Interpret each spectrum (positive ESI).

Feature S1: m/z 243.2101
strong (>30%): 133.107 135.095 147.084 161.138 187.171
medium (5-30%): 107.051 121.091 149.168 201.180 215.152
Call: Composition C18H27+; not identified further. A better scan would help confirm this. Some main peaks are unassigned, so the spectrum may be mixed. It comes off at 1707 s.

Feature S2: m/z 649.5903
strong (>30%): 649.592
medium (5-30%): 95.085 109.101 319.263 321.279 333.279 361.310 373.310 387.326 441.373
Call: Tentative composition C45H77O2+. It comes off at 1708 s.
Peak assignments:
- 95.085 C7H11+
- 109.101 C8H13+
- 319.263 C21H35O2+
- 321.279 C21H37O2+
- 333.279 C22H37O2+
- 361.310 C24H41O2+
- 373.310 C25H41O2+
- 387.326 C26H43O2+
- 441.373 C30H49O2+
- 649.592 C45H77O2+ precursor

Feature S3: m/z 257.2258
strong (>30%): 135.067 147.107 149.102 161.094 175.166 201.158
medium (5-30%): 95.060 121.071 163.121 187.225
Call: Composition C19H29+; not identified further. A better scan would help confirm this. Some main peaks are unassigned, so the spectrum may be mixed. It comes off at 1709 s.

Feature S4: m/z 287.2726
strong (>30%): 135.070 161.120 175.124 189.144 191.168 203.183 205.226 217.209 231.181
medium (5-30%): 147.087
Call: Composition C21H35+; not identified further. A better scan would help confirm this. Some main peaks are unassigned, so the spectrum may be mixed. It comes off at 1709 s.

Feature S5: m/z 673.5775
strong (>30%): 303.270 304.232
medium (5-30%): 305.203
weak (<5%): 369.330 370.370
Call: Tentative composition C45H76NaO2+. What was isolated is the M+2 isotope of that ion. It comes off at 1711 s.

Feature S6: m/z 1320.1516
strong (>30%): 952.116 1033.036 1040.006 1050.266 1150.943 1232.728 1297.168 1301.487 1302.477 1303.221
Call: Composition C90H152NaO4+; not identified further. Another ion of the same compound would help confirm this. It comes off at 1711 s.

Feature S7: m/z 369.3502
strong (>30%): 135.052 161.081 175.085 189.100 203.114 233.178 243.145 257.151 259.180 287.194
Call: Composition C27H45+; not identified further. A better scan would help confirm this. Some main peaks are unassigned, so the spectrum may be mixed. It comes off at 1713 s.

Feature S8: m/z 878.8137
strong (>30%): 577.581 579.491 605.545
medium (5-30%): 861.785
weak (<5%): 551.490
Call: Composition C55H108NO6+; not identified further. A better scan would help confirm this. It comes off at 1715 s.

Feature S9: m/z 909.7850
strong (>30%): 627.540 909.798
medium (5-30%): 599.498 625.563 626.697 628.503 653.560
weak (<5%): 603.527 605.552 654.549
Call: Composition C57H106NaO6+; not identified further. A better scan would help confirm this. It comes off at 1715 s.

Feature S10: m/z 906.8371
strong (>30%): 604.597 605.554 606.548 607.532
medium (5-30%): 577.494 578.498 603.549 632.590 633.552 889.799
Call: Composition C57H110NO6+; not identified further. What was isolated is the M+2 isotope of that ion. It comes off at 1717 s.

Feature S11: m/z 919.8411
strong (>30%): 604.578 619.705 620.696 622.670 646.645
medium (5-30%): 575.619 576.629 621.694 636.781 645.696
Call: Tentative composition C57H111N2O6+. Another ion of the same compound would help confirm this. It comes off at 1718 s.

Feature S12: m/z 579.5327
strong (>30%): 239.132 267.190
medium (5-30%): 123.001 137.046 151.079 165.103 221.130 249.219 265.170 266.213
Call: Composition C37H71O4+; not identified further. A better scan would help confirm this. It comes off at 1722 s.

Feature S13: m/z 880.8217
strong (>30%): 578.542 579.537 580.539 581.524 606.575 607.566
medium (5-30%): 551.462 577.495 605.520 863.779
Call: Composition C55H108NO6+; not identified further. What was isolated is the M+2 isotope of that ion. It comes off at 1725 s.

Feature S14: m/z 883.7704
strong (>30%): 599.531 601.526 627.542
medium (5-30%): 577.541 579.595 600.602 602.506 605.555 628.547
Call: Composition C55H104NaO6+; not identified further. A better scan would help confirm this. It comes off at 1727 s.

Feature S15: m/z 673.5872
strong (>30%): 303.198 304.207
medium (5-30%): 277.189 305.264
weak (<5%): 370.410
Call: Tentative composition C47H77O2+. A better scan would help confirm this. It comes off at 1730 s.

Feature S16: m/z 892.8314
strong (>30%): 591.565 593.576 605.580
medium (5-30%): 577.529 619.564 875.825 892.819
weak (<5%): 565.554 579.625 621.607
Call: Tentative composition C56H110NO6+. It comes off at 1730 s.

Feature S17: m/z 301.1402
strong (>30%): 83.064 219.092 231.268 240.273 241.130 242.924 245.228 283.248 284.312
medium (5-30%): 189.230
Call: Tentative composition C16H22NaO4+. A better scan would help confirm this. Some main peaks are unassigned, so the spectrum may be mixed. It comes off at 1731 s.

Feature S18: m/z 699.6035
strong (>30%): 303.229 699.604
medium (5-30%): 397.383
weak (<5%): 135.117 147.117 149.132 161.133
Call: [M+Na]+ of C47H80O2; probably SE 29:1/18:2, CCCCCC=CCC=CCCCCCCCC(=O)OC1CCC2(C)C(=CCC3C2CCC2(C)C(C(C)CCC(CC)C(C)C)CCC32)C1 or a near isomer. It comes off at 1735 s.
Peak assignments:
- 161.133 C12H17+
- 303.229 C18H32NaO2+
- 397.383 C29H49+
- 699.604 C47H80NaO2+ precursor
Chance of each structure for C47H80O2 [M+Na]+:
- SE 29:1/18:2, CCCCCC=CCC=CCCCCCCCC(=O)OC1CCC2(C)C(=CCC3C2CCC2(C)C(C(C)CCC(CC)C(C)C)CCC32)C1, p=0.80
- something else, p=0.20

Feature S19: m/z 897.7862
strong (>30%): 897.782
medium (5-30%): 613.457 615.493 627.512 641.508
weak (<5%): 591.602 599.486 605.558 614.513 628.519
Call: Tentative composition C56H106NaO6+. A better scan would help confirm this. It comes off at 1735 s.

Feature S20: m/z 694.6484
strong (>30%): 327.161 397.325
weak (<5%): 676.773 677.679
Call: Tentative composition C47H84NO2+. A better scan would help confirm this. Some main peaks are unassigned, so the spectrum may be mixed. It comes off at 1736 s.

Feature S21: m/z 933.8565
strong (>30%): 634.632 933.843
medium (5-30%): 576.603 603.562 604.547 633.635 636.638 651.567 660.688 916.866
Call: Tentative composition C58H113N2O6+. A better scan would help confirm this. It comes off at 1739 s.

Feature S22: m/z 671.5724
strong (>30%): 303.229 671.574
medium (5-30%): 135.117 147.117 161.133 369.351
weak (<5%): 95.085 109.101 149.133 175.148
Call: Tentatively the lipid CE 18:2 (C45H76O2, [M+Na]+). It comes off at 1741 s.
Peak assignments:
- 109.101 C8H13+
- 135.117 C10H15+
- 147.117 C11H15+
- 161.133 C12H17+
- 303.229 C18H32NaO2+
- 369.351 C27H45+
- 671.574 C45H76NaO2+ precursor

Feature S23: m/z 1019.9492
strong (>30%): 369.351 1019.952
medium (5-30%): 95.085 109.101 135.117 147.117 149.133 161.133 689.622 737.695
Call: Likely formula C72H122O2 ([M+H]+, ion C72H123O2+). A better scan would help confirm this. It comes off at 1746 s.
Peak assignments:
- 95.085 C7H11+
- 109.101 C8H13+
- 135.117 C10H15+
- 147.117 C11H15+
- 149.133 C11H17+
- 161.133 C12H17+
- 369.351 C27H45+
- 689.622 C48H81O2+
- 737.695 C54H89+
- 1019.952 C72H123O2+ precursor
Chance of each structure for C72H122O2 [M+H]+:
- CC(C)CCCC(C)C1CCC2C3CC=C4CC(CCCCCCCCC=CCCCCCCCC(=O)OC5CCC6(C)C(=CCC7C6CCC6(C)C(C(C)CCCC(C)C)CCC76)C5)CCC4(C)C3CCC12C, p=0.25
- something else, p=0.75

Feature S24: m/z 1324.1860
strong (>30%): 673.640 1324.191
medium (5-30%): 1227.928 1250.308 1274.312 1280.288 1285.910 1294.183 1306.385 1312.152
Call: Tentative composition C90H156NaO4+. Another ion of the same compound would help confirm this. Some main peaks are unassigned, so the spectrum may be mixed. It comes off at 1747 s.

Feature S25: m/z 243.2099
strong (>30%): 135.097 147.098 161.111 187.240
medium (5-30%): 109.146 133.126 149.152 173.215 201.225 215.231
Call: Composition C18H27+; not identified further. A better scan would help confirm this. Some main peaks are unassigned, so the spectrum may be mixed. It comes off at 1749 s.

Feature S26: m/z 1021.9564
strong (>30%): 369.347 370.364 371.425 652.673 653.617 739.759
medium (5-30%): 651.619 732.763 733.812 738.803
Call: Tentative composition C72H123O2+. What was isolated is the M+2 isotope of that ion. It comes off at 1750 s.

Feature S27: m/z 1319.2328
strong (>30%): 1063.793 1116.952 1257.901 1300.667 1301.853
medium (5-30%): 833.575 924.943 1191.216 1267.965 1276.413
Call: Composition C90H160NO4+; not identified further. Another ion of the same compound would help confirm this. It comes off at 1754 s.

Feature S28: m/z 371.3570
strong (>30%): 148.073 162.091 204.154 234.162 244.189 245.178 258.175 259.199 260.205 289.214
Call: No formula scored well. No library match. It comes off at 1754 s.

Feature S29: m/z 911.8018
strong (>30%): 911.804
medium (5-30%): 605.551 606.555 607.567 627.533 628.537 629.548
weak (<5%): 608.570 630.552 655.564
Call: Likely formula C57H108O6 ([M+Na]+, ion C57H108NaO6+). Class: Glycerolipids. It comes off at 1754 s.
Peak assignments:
- 605.551 C39H73O4+
- 607.567 C39H75O4+
- 627.533 C39H72NaO4+
- 655.564 C41H76NaO4+
- 911.804 C57H108NaO6+ precursor

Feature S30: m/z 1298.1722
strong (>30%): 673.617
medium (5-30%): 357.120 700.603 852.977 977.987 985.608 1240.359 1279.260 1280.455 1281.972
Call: Tentative composition C90H153O4+. Another ion of the same compound would help confirm this. It comes off at 1756 s.

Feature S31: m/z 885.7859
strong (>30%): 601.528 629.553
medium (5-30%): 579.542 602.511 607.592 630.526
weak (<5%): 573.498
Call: Tentative composition C57H105O6+. A better scan would help confirm this. It comes off at 1758 s.

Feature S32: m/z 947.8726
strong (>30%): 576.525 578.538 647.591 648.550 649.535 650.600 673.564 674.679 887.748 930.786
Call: Tentative composition C59H115N2O6+. A better scan would help confirm this. It comes off at 1758 s.

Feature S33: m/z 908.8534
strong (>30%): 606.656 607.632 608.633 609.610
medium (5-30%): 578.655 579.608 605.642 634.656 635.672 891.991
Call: Composition C57H112NO6+; not identified further. Class: Glycerolipids. What was isolated is the M+2 isotope of that ion. It comes off at 1758 s.

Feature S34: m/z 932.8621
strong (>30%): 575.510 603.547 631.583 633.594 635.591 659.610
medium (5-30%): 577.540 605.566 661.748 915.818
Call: Composition C59H114NO6+; not identified further. It comes off at 1760 s.

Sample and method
Organism or sample type: Homo sapiens
Instrument: LTQ Velos ETD
Run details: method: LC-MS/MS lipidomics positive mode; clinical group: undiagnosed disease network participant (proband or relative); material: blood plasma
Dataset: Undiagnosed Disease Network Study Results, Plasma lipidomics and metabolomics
